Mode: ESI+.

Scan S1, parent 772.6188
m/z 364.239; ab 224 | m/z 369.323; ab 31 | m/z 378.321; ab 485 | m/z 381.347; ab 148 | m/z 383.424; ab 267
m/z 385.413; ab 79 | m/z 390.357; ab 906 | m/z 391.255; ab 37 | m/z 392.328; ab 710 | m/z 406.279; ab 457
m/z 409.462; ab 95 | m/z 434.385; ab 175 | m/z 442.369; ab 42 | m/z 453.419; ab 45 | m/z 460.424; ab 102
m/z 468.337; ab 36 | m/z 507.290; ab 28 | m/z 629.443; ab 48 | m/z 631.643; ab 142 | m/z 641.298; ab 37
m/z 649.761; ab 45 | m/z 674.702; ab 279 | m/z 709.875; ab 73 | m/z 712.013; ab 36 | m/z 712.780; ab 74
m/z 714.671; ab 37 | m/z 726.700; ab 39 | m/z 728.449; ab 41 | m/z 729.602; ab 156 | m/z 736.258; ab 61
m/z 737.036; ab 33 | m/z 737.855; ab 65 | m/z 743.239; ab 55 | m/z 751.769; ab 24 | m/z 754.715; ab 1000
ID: Tentative composition C44H87NO7P+. tR 63.7 min.

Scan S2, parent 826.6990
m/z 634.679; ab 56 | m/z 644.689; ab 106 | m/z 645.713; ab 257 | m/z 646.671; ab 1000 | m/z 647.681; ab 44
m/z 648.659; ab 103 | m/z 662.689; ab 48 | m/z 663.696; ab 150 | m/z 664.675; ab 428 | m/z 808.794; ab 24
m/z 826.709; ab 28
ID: Tentative composition C49H94NO8+. The selected precursor is its M+2 isotope peak. tR 64.0 min.

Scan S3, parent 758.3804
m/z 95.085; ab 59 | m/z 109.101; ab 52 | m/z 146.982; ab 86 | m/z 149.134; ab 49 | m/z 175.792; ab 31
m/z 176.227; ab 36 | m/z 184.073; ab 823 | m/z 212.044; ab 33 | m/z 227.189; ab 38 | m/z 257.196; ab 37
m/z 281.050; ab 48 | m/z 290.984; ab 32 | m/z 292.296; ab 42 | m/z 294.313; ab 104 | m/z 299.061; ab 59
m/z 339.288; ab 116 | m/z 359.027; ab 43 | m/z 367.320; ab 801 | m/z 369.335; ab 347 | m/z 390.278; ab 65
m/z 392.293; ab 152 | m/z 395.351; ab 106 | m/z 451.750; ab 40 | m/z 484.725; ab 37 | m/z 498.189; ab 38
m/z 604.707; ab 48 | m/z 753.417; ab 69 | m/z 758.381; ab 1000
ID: Low-mass fragments fit 109.101 C8H13+, 95.085 C7H11+. tR 64.3 min.

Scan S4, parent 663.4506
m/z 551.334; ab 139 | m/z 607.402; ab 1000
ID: Composition C42H64O4P+; not identified further. This scan alone may not settle the call. tR 65.2 min.

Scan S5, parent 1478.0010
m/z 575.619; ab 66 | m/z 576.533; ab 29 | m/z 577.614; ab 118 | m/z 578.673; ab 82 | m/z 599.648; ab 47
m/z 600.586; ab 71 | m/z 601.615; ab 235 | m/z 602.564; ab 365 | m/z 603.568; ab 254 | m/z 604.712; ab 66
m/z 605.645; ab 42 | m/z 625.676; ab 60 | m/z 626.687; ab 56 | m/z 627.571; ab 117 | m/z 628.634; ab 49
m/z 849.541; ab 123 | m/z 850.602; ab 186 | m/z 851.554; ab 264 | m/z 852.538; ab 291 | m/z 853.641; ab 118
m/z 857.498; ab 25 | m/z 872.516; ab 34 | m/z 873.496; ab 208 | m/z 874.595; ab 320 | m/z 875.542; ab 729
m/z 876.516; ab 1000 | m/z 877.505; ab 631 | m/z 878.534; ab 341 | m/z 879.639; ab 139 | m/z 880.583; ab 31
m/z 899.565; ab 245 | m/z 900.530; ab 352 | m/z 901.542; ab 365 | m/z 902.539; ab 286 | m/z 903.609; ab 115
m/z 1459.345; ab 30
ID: Tentative composition C81H148NaO17P2+. This scan alone may not settle the call. Some main peaks are unassigned, so the spectrum may be mixed. tR 66.5 min.

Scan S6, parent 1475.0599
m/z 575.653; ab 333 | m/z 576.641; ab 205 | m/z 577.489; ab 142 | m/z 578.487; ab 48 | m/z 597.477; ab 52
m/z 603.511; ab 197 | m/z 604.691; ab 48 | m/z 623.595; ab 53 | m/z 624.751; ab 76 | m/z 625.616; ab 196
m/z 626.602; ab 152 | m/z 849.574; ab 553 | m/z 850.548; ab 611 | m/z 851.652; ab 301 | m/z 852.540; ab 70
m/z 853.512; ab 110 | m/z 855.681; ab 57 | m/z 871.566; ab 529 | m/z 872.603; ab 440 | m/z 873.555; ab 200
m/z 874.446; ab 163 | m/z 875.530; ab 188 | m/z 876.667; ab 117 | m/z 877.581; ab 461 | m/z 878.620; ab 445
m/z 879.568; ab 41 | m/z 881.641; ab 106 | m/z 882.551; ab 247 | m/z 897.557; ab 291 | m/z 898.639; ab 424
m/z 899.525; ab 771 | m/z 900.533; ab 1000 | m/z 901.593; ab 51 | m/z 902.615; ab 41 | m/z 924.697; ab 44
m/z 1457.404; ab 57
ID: Tentative composition C81H154NO17P2+. This scan alone may not settle the call. Some main peaks are unassigned, so the spectrum may be mixed. tR 67.4 min.

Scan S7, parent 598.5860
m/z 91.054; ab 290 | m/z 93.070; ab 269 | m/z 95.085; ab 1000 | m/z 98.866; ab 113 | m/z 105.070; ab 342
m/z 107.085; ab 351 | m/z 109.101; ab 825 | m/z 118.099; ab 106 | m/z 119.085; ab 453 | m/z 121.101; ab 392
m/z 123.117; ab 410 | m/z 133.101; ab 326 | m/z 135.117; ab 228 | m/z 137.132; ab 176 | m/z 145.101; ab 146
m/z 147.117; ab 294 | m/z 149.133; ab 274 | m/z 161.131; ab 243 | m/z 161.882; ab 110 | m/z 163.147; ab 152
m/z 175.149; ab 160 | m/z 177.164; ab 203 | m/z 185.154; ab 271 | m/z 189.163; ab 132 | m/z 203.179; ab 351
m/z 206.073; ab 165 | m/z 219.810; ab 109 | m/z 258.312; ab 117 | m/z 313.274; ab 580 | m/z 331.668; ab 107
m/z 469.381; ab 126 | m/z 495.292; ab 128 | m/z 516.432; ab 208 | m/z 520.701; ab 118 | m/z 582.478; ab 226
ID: Low-mass fragments fit 163.147 C12H19+, 149.133 C11H17+, 147.117 C11H15+, 145.101 C11H13+, 137.132 C10H17+, 135.117 C10H15+, 133.101 C10H13+, 123.117 C9H15+, 121.101 C9H13+, 119.085 C9H11+, 109.101 C8H13+, 107.085 C8H11+, 105.070 C8H9+, 95.085 C7H11+, 93.070 C7H9+, 91.054 C7H7+. tR 67.8 min.

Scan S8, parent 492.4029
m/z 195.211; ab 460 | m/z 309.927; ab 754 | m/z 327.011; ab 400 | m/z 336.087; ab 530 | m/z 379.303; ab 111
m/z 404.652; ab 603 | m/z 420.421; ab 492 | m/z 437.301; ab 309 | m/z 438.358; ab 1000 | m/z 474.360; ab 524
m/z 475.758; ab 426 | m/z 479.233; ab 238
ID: Tentative composition C30H54NO4+. tR 69.8 min.

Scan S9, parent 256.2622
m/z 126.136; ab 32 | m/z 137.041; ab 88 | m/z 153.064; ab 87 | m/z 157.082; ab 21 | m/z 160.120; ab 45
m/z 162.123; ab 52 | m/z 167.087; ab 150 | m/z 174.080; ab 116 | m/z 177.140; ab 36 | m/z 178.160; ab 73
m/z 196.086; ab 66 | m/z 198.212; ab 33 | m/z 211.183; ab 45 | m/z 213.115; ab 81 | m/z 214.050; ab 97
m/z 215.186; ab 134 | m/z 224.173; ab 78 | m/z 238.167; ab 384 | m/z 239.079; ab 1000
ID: Tentative composition C16H34NO+. tR 70.2 min.

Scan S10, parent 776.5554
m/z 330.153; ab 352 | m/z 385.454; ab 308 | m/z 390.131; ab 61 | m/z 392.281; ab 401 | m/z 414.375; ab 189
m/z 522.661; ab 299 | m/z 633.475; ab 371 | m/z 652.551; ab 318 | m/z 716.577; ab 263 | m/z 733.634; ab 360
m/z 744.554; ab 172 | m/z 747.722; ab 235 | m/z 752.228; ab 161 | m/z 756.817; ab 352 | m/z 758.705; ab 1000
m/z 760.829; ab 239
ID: Tentative composition C45H79NO7P+. tR 72.1 min.

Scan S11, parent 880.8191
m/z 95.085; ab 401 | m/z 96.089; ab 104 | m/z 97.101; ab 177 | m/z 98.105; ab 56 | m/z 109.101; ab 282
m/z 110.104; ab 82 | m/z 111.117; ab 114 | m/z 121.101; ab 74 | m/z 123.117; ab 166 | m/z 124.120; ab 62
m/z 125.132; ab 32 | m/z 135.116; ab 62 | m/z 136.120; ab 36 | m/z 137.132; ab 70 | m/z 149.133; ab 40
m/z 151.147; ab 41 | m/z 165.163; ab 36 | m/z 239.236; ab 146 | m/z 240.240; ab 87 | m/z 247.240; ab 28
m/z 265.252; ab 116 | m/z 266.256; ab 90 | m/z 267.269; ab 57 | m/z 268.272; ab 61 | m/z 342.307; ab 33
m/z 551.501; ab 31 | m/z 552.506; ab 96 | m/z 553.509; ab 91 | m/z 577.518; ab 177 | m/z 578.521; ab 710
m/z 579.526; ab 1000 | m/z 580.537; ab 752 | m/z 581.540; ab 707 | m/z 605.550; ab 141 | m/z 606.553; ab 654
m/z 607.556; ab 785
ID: Low-mass fragments fit 137.132 C10H17+, 135.116 C10H15+, 123.117 C9H15+, 121.101 C9H13+, 111.117 C8H15+, 109.101 C8H13+, 97.101 C7H13+, 95.085 C7H11+. tR 72.2 min.

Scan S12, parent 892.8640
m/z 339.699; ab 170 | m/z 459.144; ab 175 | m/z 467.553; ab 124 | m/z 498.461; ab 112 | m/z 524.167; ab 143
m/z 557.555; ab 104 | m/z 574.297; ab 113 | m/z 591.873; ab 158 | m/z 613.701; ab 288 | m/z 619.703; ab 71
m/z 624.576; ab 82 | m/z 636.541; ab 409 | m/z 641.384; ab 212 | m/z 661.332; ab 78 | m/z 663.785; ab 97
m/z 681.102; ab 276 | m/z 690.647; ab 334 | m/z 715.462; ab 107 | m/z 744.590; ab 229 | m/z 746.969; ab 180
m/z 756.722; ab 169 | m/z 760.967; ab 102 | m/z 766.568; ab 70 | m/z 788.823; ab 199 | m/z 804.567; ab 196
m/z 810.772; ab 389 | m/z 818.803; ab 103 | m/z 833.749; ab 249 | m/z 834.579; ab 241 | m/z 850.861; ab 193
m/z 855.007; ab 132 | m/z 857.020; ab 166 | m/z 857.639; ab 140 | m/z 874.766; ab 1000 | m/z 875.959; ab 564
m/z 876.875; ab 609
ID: Tentative composition C57H114NO5+. tR 74.0 min.

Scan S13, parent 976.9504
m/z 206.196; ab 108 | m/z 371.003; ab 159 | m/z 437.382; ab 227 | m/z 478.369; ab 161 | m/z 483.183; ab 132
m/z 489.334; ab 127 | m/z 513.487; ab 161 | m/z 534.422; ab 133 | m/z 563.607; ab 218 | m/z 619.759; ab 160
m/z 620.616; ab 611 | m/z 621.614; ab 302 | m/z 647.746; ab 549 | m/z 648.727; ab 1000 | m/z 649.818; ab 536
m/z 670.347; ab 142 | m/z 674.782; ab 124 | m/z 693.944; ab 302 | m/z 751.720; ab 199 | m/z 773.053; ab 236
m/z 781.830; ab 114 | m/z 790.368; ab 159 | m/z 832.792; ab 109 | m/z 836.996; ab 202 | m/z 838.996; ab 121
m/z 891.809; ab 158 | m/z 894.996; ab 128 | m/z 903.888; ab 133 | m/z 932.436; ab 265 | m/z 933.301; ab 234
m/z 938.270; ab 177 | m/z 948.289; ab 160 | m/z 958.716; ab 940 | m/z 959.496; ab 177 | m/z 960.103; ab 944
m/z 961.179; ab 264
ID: Tentative composition C63H124NO5+. The selected precursor is its M+2 isotope peak. tR 75.0 min.

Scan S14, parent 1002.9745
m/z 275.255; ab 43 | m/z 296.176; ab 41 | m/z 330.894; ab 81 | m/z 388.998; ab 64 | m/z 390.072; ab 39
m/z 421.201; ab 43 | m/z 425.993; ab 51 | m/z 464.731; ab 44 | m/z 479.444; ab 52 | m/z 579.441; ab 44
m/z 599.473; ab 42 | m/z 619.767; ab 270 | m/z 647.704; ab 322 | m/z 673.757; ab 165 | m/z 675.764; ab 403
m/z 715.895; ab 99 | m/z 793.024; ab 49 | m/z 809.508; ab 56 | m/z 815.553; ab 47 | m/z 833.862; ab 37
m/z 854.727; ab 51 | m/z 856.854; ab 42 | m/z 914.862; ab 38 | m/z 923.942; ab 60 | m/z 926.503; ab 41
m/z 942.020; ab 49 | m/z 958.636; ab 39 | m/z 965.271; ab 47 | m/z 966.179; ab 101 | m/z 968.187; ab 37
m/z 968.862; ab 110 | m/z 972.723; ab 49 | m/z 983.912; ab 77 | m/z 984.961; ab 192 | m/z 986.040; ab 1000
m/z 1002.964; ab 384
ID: Tentative composition C65H128NO5+. tR 75.6 min.

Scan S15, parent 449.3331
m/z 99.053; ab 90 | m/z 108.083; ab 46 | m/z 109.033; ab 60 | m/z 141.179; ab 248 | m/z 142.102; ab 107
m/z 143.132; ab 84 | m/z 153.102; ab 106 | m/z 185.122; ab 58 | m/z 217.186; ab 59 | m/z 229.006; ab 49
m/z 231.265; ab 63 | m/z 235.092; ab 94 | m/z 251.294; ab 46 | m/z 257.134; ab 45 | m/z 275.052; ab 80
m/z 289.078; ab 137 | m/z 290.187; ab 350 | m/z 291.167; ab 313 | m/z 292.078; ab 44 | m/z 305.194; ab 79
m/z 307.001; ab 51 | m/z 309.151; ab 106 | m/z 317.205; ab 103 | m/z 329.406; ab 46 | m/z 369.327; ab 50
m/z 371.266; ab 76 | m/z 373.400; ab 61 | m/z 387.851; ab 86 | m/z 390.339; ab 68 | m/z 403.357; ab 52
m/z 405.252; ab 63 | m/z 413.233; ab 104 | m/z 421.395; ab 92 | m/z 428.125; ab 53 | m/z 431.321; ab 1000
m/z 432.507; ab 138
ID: Low-mass fragments fit 153.102 C8H13N2O+. Tentative formulas, best first: C21H45N4O6+ (score 0.12, explains 48%). tR 76.3 min.

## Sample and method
Organism: Mus musculus
MS platform: LTQ Orbitrap Velos
Method: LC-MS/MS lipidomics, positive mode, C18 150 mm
Treatment: wild-type West Nile virus
Extract: MPLEx chloroform/methanol, lipid phase
Time: 2 days
Material: brain cortex
Strain: C57BL/6J
Project: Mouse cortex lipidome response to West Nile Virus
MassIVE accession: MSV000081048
